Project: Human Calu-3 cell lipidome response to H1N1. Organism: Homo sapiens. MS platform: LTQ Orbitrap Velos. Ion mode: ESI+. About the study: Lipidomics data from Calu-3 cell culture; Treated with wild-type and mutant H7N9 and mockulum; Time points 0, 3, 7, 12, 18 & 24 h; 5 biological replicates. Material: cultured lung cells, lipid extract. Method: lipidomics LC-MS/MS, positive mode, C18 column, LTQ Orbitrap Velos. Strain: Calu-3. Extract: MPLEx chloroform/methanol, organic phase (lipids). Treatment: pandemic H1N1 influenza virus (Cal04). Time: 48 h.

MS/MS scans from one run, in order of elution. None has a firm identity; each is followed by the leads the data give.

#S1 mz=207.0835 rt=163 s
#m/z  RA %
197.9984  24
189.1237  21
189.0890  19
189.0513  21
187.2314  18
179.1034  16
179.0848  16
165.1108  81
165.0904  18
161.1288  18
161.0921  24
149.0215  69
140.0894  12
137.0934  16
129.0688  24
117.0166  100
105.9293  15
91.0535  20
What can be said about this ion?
Small ions: 161.0921 C6H13N2O3+, 91.0535 C7H7+. Formula: undetermined. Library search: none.

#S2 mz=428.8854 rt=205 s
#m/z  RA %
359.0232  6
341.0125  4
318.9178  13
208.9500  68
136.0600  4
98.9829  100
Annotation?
Likely inorganic or metal-containing ion.

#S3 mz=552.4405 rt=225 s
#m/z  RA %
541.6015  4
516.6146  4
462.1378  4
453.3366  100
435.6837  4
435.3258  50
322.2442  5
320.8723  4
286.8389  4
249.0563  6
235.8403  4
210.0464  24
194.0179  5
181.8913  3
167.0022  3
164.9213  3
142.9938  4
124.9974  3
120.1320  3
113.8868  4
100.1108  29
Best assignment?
Tentative formulas, best first: C36H58NO3+ 0.20. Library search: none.
